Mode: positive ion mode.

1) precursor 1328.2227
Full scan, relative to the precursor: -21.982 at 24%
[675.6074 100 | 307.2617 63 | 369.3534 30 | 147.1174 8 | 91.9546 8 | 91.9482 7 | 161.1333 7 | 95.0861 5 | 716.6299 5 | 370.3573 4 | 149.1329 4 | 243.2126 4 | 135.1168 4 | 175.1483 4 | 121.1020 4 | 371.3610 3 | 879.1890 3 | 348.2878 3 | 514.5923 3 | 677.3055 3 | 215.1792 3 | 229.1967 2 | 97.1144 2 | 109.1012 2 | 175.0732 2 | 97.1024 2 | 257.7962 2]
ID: Assigned ions: 369.3534 C27H45+, 307.2617 C18H36NaO2+, 161.1333 C12H17+, 147.1174 C11H15+. Best ion formula, uncertain: C90H160NaO4+. Much of the strong signal is not assigned to this ion. RT = 22.3 min Energy setting: 27.5.

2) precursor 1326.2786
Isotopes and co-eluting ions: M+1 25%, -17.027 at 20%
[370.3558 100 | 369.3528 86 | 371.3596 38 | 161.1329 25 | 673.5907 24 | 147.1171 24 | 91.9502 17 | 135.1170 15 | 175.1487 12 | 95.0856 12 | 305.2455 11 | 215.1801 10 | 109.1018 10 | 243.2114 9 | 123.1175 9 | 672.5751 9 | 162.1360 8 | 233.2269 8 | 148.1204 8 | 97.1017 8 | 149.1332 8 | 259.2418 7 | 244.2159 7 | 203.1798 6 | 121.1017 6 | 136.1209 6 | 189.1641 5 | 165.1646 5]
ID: Low-mass fragments fit 161.1329 C12H17+, 149.1332 C11H17+, 147.1171 C11H15+, 135.1170 C10H15+, 123.1175 C9H15+, 109.1018 C8H13+, 97.1017 C7H13+, 95.0856 C7H11+. RT = 22.3 min Energy setting: 27.5.

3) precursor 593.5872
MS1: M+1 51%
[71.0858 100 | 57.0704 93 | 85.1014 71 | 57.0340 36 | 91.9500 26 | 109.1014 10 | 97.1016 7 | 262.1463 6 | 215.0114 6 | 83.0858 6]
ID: Ranked ion formulas (unconfirmed): C39H77O3+ (score 0.84, explains 81%). If right, neutral C39H76O3, [M+H]+. Under C39H77O3+: fragments: 85.1014 C6H13+, 71.0858 C5H11+, 57.0704 C4H9+. RT = 22.3 min Energy setting: 27.5.

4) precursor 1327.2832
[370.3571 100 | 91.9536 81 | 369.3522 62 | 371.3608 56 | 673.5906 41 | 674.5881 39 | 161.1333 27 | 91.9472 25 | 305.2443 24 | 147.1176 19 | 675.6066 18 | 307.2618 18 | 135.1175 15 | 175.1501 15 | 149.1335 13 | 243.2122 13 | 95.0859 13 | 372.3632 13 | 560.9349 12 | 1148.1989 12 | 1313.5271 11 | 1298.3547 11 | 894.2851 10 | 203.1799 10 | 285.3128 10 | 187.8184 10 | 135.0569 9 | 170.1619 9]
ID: Low-mass fragments fit 161.1333 C12H17+, 149.1335 C11H17+, 147.1176 C11H15+, 135.1175 C10H15+, 95.0859 C7H11+. The spectrum may be mixed. RT = 22.3 min Energy setting: 27.5.

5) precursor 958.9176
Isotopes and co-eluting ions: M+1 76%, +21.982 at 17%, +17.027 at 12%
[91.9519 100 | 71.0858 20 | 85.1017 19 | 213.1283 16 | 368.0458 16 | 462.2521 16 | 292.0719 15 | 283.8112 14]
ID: Low-mass fragments fit 85.1017 C6H13+, 71.0858 C5H11+. RT = 22.3 min Energy setting: 27.5.

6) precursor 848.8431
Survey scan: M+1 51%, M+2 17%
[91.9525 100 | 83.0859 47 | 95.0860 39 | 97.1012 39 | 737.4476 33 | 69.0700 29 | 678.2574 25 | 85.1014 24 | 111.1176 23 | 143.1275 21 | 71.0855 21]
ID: Best ion formula, uncertain: C55H110NO4+. Another ion of the same compound would help confirm this. RT = 22.3 min Energy setting: 27.5.

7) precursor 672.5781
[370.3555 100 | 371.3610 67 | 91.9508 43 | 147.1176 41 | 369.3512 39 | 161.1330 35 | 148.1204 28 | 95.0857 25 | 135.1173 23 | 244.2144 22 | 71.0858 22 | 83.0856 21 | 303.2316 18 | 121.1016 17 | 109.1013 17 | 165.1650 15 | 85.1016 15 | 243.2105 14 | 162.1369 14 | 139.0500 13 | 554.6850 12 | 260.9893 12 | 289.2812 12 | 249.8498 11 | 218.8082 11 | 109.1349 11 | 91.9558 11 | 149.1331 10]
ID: Likely the lipid CE 18:2 (C45H76O2, [M+Na]+). What was isolated is the M+1 isotope of that ion. The spectrum may be mixed. RT = 22.3 min Energy setting: 27.5.

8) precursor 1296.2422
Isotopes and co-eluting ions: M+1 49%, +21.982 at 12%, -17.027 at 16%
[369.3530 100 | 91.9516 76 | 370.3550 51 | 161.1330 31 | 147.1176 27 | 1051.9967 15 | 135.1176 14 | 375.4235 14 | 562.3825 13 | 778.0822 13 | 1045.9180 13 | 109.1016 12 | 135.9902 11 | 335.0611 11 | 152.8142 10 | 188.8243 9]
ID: Low-mass fragments fit 161.1330 C12H17+, 147.1176 C11H15+, 135.1176 C10H15+, 109.1016 C8H13+. RT = 22.4 min Energy setting: 27.5.

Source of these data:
Species: Mus musculus
Mass spectrometer: Thermo Q Exactive Orbitrap
Treatment: vehicle
Material: blood plasma
Medium: high-fat diet
Sample: chromatography: Reversed phase; Thermo Acclaim C30 (150 x 2.1mm,3um)
Data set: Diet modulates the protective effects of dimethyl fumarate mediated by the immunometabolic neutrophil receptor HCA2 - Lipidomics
